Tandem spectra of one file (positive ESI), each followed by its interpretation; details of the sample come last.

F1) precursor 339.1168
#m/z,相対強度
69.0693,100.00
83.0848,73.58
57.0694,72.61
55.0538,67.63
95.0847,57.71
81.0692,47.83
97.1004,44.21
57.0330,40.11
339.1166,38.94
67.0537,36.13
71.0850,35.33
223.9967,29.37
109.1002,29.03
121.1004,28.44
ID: Ranked ion formulas (unconfirmed): C15H19N2O7+ (score 0.10, explains 89%). Fragments with one fitting formula: 121.1004 C9H13+, 109.1002 C8H13+, 97.1004 C7H13+, 95.0847 C7H11+, 83.0848 C6H11+, 81.0692 C6H9+, 71.0850 C5H11+, 69.0693 C5H9+, 67.0537 C5H7+, 57.0694 C4H9+, 57.0330 C3H5O+, 55.0538 C4H7+. It comes off at 1054 s.

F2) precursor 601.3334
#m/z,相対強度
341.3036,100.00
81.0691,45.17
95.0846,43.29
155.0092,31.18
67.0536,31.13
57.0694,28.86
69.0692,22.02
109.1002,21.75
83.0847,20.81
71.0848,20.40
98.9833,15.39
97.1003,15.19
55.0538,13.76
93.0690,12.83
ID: Composition C27H54O12P+; not identified further. Likely class: Glycerophospholipids. Confidence 0.95. It comes off at 1052 s.
Peaks:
  m/z 55.0538 C4H7+
  m/z 57.0694 C4H9+
  m/z 67.0536 C5H7+
  m/z 69.0692 C5H9+
  m/z 71.0848 C5H11+
  m/z 81.0691 C6H9+
  m/z 83.0847 C6H11+
  m/z 93.0690 C7H9+
  m/z 95.0846 C7H11+
  m/z 97.1003 C7H13+
  m/z 98.9833 H4O4P+
  m/z 109.1002 C8H13+
  m/z 155.0092 C3H8O5P+

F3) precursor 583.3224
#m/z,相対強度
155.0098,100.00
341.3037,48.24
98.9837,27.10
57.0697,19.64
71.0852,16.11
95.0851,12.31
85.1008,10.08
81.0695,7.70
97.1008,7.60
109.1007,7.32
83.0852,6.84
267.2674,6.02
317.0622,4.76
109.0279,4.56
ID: Probably LPI 18:0, C27H53O12P, as [M+H-H2O]+. Confidence 0.85. It comes off at 1051 s.
Peaks:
  m/z 57.0697 C4H9+
  m/z 71.0852 C5H11+
  m/z 81.0695 C6H9+
  m/z 83.0852 C6H11+
  m/z 85.1008 C6H13+
  m/z 95.0851 C7H11+
  m/z 97.1008 C7H13+
  m/z 98.9837 H4O4P+
  m/z 109.0279 C6H5O2+
  m/z 109.1007 C8H13+
  m/z 155.0098 C3H8O5P+

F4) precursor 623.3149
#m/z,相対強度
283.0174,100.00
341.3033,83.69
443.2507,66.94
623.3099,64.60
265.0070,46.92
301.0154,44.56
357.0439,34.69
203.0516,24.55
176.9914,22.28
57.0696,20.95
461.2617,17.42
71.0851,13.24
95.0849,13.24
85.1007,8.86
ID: Probably LPI 18:0, C27H53O12P, as [M+Na]+. Confidence 0.88. It comes off at 1051 s.
Peaks:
  m/z 57.0696 C4H9+
  m/z 71.0851 C5H11+
  m/z 85.1007 C6H13+
  m/z 95.0849 C7H11+
  m/z 176.9914 C3H7NaO5P+
  m/z 203.0516 C6H12NaO6+
  m/z 265.0070 C6H11NaO8P+
  m/z 283.0174 C6H13NaO9P+
  m/z 341.3033 C21H41O3+
  m/z 443.2507 C21H41NaO6P+ (C6H12O6 lost)
  m/z 461.2617 C21H43NaO7P+ (C6H10O5 lost)
  m/z 623.3099 C27H53NaO12P+ (precursor)

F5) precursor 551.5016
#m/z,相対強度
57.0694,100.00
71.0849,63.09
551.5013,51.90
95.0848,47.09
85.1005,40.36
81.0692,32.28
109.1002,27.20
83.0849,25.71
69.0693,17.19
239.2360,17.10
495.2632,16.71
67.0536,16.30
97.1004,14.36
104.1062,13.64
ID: Ion formula probably C35H67O4+. It comes off at 1054 s.
Peaks:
  m/z 57.0694 C4H9+
  m/z 67.0536 C5H7+
  m/z 69.0693 C5H9+
  m/z 71.0849 C5H11+
  m/z 81.0692 C6H9+
  m/z 83.0849 C6H11+
  m/z 85.1005 C6H13+
  m/z 95.0848 C7H11+
  m/z 97.1004 C7H13+
  m/z 109.1002 C8H13+
  m/z 239.2360 C16H31O+
  m/z 551.5013 C35H67O4+ (precursor)

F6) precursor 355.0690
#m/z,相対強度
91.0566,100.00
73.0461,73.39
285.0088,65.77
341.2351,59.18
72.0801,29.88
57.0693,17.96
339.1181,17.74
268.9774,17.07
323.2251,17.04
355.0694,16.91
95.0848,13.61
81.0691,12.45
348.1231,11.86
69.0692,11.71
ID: Likely metal adduct ion. Confidence 0.97. It comes off at 1053 s.

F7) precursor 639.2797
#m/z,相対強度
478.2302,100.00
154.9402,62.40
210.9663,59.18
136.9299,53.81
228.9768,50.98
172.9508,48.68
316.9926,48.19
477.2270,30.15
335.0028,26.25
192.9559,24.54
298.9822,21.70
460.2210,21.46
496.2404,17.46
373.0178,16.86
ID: Precursor loses C6H10O5 to 477.2270. It comes off at 1052 s.

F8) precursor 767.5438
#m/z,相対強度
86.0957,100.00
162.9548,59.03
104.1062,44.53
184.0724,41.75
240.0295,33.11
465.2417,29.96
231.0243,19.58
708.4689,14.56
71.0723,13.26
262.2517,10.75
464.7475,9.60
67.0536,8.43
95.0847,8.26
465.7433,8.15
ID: Probably SM 36:2;O2, C41H81N2O6P, as [M+K]+. Another ion of the same compound would help confirm this. Confidence 0.80. It comes off at 1051 s.
Peaks:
  m/z 67.0536 C5H7+
  m/z 86.0957 C5H12N+
  m/z 95.0847 C7H11+
  m/z 104.1062 C5H14NO+
  m/z 162.9548 C2H5KO4P+
  m/z 262.2517 C18H32N+
  m/z 708.4689 C38H72KNO6P+ (C3H9N lost)

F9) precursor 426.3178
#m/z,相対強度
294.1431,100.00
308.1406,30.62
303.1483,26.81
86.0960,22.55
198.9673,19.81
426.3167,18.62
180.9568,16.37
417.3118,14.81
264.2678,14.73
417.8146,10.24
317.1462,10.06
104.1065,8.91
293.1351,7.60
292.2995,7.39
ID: Fragments with one fitting formula: 104.1065 C5H14NO+, 86.0960 C5H12N+. It comes off at 1054 s.

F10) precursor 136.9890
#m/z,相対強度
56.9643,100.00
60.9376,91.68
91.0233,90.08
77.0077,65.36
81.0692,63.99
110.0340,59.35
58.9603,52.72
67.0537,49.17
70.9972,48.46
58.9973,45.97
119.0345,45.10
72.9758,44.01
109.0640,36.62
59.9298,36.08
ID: Probably not a sample metabolite as such: iron adduct ion, FeC2H9O3+. This scan alone may not settle the call. Confidence 0.95. It comes off at 1052 s.

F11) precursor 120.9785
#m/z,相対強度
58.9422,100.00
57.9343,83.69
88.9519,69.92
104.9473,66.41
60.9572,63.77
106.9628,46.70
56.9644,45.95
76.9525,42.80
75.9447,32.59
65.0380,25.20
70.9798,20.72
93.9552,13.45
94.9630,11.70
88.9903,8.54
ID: Likely inorganic or metal-containing ion. Confidence 0.80. It comes off at 1051 s.

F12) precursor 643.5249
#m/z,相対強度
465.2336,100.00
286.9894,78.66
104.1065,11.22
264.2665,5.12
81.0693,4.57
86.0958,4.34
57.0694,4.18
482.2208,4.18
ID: Composition C39H72NaO5+; not identified further. This scan alone may not settle the call. Much of the strong signal is not assigned to this ion. It comes off at 1054 s.

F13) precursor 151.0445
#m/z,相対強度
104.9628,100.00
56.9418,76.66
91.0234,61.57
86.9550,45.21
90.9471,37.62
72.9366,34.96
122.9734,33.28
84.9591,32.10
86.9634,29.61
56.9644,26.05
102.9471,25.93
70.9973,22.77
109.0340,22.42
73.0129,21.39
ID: Precursor loses C2H2O to 109.0340, C2H4O2 to 91.0234. It comes off at 1051 s.

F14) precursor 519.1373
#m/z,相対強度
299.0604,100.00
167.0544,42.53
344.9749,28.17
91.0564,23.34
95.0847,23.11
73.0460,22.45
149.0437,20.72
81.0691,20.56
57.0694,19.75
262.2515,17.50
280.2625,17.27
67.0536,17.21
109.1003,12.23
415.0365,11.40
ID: Fragments with one fitting formula: 149.0437 C5H9O5+, 109.1003 C8H13+, 95.0847 C7H11+, 81.0691 C6H9+, 67.0536 C5H7+, 57.0694 C4H9+. It comes off at 1052 s.

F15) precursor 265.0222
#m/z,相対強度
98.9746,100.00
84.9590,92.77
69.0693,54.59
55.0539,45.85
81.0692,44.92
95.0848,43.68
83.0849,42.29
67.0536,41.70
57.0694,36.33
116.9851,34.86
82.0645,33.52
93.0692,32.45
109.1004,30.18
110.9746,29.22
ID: Precursor loses C6H12O6 to 84.9590. Fragments with one fitting formula: 82.0645 C5H8N+, 57.0694 C4H9+, 55.0539 C4H7+. It comes off at 1053 s.

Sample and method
Source: Homo sapiens
Instrument: Orbitrap Fusion Lumos
Method: C18 HSS T3, positive mode
Group: suite 1 material C
Extract: cold ethanol protein precipitation
Material: plasma (NIST RM 8231 suite)
Study: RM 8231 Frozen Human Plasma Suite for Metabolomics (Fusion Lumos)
